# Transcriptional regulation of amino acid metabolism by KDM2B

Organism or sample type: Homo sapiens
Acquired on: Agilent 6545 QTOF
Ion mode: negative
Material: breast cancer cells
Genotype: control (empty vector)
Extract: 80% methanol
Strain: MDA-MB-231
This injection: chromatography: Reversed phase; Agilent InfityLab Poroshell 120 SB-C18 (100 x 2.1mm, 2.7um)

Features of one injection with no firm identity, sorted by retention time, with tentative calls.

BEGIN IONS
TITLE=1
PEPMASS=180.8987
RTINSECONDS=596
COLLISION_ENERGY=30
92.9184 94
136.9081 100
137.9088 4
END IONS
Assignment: Reads as inorganic or metal-containing ion.

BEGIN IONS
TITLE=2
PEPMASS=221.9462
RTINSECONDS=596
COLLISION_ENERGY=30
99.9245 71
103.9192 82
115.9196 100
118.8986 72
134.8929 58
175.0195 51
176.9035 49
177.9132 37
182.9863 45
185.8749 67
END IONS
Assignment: Reads as inorganic or metal-containing ion.

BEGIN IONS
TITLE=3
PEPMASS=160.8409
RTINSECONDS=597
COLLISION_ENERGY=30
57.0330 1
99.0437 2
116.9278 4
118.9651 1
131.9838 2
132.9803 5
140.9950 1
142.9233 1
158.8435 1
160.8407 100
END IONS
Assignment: Reads as inorganic or metal-containing ion. This scan alone may not settle the call.

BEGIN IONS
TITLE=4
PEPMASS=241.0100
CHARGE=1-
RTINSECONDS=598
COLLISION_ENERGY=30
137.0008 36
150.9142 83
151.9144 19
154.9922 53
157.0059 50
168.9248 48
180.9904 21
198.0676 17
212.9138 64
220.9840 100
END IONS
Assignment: Ion formula C6H4F7O2-; adduct and structure open. Some main peaks are unassigned, so the spectrum may be mixed.

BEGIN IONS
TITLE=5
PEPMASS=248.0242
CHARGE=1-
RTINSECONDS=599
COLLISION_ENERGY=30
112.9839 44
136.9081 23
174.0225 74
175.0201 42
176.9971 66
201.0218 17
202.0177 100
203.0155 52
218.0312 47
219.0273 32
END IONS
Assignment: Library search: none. No formula scored well. Neutral losses: CH2O2 to 202.0177, C2H2O3 to 174.0225.

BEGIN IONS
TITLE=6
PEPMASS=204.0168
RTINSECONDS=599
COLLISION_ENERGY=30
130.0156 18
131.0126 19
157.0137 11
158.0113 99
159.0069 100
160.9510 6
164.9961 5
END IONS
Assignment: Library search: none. No formula scored well. Neutral losses: CH2O2 to 158.0113, C2H2O3 to 130.0156.

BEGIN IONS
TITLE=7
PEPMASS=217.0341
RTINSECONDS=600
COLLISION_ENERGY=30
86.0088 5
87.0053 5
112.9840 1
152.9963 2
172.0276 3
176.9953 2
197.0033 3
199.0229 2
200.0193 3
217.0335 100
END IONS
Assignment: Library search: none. No formula scored well. Neutral losses: H2O to 199.0229.

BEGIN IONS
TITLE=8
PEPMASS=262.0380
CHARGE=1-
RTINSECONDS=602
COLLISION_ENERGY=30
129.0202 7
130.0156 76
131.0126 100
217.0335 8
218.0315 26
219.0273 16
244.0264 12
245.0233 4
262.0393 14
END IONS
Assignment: Reads as metal adduct ion.

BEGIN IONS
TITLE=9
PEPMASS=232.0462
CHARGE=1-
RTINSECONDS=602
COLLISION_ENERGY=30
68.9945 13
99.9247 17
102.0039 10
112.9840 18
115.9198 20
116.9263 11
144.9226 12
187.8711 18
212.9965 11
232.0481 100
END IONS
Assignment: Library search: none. No formula scored well.

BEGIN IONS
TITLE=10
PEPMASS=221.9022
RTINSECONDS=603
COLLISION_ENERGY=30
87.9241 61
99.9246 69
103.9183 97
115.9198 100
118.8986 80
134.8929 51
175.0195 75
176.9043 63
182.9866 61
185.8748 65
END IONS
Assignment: Reads as inorganic or metal-containing ion.

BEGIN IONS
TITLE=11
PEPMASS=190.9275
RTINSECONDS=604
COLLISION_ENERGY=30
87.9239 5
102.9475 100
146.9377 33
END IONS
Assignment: Reads as inorganic or metal-containing ion.

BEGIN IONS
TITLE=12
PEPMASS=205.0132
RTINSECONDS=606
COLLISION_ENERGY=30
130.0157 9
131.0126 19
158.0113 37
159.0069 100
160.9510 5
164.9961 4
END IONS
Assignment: Tentative composition C10H5O5-. This ion alone may not settle the call.

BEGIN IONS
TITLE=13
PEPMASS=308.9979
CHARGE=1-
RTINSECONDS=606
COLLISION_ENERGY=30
204.9889 100 C3H3F5NaO3- (loss of C4H2F2O)
218.8677 5
224.9948 44
245.0019 5
248.9780 7 C7F7O2- (loss of H5NaO2)
END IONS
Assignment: C7H5F7NaO4-; most likely C6H5F7O2 as [M-H+HCOONa]-. No structure assigned. This ion alone may not settle the call.

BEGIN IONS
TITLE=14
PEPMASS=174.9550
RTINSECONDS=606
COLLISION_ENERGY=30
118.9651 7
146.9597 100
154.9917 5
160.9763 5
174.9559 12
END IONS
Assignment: Reads as calcium adduct ion (CaC3H3O6-).

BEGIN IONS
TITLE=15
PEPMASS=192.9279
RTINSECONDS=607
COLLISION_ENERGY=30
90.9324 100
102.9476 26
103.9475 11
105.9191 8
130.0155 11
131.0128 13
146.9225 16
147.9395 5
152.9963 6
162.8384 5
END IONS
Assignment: Reads as inorganic or metal-containing ion.

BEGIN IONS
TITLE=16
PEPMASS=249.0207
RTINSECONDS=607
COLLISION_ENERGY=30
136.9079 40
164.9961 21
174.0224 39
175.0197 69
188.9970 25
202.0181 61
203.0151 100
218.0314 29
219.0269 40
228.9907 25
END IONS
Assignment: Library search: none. No formula scored well. Neutral losses: C2H2O3 to 175.0197.

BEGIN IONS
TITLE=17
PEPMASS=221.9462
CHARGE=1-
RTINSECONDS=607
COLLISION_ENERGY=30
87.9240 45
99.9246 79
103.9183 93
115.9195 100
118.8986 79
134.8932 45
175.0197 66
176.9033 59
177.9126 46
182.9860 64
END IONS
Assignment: Reads as inorganic or metal-containing ion.

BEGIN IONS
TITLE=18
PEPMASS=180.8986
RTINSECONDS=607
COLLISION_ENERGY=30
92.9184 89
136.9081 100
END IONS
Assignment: Reads as inorganic or metal-containing ion.

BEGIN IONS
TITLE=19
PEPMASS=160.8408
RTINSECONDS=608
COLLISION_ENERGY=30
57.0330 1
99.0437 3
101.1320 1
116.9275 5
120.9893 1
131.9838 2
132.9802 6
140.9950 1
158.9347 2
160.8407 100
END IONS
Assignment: Reads as inorganic or metal-containing ion. This scan alone may not settle the call.

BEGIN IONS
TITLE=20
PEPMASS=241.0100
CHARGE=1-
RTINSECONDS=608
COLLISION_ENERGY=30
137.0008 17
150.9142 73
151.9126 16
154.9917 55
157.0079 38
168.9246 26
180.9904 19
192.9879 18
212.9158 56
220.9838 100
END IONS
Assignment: Tentative composition C6H4F7O2-. This scan alone may not settle the call.

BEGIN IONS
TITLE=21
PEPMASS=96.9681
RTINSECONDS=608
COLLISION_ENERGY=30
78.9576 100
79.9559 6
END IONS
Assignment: Reads as inorganic or metal-containing ion.

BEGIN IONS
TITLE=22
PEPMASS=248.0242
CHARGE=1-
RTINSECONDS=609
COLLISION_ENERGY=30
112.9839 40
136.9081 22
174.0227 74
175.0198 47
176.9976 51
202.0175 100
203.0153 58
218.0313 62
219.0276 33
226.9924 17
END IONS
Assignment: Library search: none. No formula scored well. Neutral losses: CH2O2 to 202.0175, C2H2O3 to 174.0227.

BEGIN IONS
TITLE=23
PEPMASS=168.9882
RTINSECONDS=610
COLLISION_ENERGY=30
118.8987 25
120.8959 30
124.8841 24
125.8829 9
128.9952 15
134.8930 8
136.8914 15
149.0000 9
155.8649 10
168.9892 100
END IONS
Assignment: Reads as inorganic or metal-containing ion.

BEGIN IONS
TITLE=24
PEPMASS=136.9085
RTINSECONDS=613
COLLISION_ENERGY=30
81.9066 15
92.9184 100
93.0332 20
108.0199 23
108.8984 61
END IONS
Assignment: Reads as inorganic or metal-containing ion.

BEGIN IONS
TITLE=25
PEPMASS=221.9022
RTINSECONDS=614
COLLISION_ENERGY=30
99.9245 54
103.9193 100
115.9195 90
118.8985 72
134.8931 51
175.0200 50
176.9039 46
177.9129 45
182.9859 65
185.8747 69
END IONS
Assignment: Reads as inorganic or metal-containing ion.

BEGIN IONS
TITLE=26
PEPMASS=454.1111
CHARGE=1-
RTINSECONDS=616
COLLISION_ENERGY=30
86.0231 36 C3H4NO2-
112.0028 17 C4H2NO3-
120.0107 10 C3H6NO2S-
145.9911 17 C4H4NO3S-
180.1132 30 C9H14N3O-
224.1040 46 C12H16O4-•
229.1348 100
255.1147 15 C12H19N2O2S- (loss of C7H5NO4S)
298.1558 15
376.1363 8
END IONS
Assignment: Tentative composition C19H24N3O6S2-.

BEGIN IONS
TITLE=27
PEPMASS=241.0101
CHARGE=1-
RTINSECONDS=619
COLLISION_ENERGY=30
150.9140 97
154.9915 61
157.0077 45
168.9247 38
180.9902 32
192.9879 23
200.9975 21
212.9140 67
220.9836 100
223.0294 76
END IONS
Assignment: Tentative composition C6H4F7O2-.

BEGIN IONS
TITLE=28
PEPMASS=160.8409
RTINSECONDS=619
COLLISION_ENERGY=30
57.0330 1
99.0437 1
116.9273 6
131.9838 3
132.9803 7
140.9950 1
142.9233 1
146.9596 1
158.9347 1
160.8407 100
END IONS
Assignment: Reads as inorganic or metal-containing ion. This scan alone may not settle the call.

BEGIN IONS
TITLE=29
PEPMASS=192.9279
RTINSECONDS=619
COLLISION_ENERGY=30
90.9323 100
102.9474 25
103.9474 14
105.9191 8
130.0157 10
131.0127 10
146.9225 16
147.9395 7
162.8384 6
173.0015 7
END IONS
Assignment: Reads as inorganic or metal-containing ion.

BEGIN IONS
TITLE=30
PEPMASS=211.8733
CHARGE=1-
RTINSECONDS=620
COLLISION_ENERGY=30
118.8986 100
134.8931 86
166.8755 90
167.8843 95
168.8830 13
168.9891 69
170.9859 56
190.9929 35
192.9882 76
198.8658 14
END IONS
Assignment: Reads as inorganic or metal-containing ion.

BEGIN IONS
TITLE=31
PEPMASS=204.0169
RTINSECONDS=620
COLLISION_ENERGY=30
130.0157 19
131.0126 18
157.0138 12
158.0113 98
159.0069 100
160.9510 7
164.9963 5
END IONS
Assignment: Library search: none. No formula scored well. Neutral losses: CH2O2 to 158.0113, C2H2O3 to 130.0157.

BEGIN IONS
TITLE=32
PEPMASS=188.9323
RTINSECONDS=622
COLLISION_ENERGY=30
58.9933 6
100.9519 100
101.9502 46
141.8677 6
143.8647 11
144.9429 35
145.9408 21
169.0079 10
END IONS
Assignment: Reads as inorganic or metal-containing ion.

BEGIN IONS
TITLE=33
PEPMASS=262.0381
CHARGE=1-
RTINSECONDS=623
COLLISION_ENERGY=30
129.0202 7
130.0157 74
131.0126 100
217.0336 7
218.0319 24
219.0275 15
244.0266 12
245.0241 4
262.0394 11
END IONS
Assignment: Reads as metal adduct ion.

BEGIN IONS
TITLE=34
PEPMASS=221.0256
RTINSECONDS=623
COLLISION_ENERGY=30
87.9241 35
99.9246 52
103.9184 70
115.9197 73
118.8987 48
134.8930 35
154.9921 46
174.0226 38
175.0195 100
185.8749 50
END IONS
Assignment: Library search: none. No formula scored well. Neutral losses: CH2O2 to 175.0195.
